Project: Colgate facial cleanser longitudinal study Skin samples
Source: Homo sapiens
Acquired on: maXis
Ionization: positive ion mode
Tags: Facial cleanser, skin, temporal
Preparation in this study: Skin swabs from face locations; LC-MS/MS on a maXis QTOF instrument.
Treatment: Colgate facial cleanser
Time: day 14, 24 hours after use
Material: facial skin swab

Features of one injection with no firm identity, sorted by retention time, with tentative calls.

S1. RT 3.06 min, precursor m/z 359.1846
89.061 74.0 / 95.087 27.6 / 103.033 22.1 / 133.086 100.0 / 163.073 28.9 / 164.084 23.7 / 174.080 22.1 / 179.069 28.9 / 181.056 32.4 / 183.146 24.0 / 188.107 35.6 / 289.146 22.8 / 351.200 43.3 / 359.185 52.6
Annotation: Tentative composition C21H27O5+. Much of the strong signal is not assigned to this ion.

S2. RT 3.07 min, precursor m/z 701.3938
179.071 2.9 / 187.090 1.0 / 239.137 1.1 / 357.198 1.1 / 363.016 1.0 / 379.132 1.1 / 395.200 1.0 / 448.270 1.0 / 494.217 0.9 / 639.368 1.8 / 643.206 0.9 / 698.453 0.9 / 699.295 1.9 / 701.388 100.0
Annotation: Tentative composition C30H62NaO16+. Another ion of the same compound would help confirm this.

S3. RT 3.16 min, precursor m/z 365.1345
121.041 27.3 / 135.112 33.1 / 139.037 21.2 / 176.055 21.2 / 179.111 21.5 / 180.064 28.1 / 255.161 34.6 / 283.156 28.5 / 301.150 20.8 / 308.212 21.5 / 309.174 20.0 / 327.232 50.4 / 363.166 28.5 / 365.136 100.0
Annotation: By mass alone: 135.112 C5H15N2O2+. No confident formula. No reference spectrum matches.

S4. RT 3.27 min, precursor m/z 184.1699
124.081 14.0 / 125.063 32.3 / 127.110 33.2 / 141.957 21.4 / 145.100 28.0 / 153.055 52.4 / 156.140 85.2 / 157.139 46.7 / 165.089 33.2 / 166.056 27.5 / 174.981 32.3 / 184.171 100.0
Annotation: Ion formula C11H22NO+; adduct and structure open. A better scan would help confirm this. Much of the strong signal is not assigned to this ion.

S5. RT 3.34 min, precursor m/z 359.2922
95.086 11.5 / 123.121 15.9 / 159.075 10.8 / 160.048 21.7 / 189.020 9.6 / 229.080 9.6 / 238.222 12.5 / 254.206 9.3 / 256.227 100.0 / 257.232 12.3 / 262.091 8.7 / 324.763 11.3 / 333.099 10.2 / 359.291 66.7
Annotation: By mass alone: 95.086 C7H11+. No confident formula. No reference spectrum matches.

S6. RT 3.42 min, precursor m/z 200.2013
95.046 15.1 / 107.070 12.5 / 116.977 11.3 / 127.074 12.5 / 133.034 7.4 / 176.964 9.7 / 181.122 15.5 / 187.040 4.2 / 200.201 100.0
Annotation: Ion formula C12H26NO+; adduct and structure open. A better scan would help confirm this.

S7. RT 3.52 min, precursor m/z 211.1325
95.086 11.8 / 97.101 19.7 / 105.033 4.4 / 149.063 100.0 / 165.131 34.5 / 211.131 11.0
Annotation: C12H19O3+; most likely C12H18O3 as [M+H]+. No structure assigned. Much of the strong signal is not assigned to this ion.

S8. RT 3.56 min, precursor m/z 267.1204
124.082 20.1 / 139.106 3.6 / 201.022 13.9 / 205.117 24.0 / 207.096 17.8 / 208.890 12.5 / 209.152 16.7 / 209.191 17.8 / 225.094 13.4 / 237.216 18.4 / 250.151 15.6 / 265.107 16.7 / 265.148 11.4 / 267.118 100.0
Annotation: Ion formula C12H20NaO5+; adduct and structure open. Another ion of the same compound would help confirm this.

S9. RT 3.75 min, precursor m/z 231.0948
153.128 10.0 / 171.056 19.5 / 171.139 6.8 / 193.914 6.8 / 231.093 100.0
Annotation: Tentative composition C13H15N2S+. A better scan would help confirm this.

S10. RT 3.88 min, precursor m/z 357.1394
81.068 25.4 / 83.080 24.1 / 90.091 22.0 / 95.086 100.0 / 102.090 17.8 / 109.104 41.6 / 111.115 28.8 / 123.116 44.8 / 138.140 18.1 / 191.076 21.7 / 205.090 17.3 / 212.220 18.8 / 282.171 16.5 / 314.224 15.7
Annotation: By mass alone: 111.115 C8H15+, 95.086 C7H11+, 90.091 C4H12NO+. No confident formula. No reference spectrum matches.

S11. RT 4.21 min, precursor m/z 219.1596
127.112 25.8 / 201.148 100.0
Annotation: Probably MG 8:0, C11H22O4, as [M+H]+.
Peak assignments: m/z 127.112 C8H15O+ (loss of C3H8O3) | m/z 201.148 C11H21O3+ (loss of H2O)

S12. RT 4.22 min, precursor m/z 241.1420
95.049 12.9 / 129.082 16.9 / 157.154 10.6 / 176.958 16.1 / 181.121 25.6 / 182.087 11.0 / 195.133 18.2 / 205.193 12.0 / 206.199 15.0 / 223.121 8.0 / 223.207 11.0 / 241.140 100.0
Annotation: Ion formula C11H22NaO4+; adduct and structure open. Another ion of the same compound would help confirm this.

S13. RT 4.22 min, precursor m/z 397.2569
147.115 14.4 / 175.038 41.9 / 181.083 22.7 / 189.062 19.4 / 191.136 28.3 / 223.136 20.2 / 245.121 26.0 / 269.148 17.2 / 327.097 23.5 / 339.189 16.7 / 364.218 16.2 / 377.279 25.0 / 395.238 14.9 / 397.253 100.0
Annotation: Tentative composition C20H38NaO6+. Another ion of the same compound would help confirm this.

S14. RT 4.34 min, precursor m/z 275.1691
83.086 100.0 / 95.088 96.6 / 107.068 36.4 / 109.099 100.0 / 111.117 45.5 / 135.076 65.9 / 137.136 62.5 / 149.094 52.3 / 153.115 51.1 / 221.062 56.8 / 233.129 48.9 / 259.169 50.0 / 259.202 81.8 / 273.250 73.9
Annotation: By mass alone: 111.117 C8H15+, 83.086 C6H11+. No confident formula. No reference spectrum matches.

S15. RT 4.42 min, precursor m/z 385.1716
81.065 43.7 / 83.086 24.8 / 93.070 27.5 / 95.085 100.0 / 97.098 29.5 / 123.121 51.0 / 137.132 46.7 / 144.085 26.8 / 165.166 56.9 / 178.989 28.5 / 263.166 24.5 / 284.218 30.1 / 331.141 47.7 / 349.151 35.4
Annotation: Mass differences fit 2 H2O to 349.151, 3 H2O to 331.141. By mass alone: 137.132 C10H17+, 93.070 C7H9+, 83.086 C6H11+. No confident formula. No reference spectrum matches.
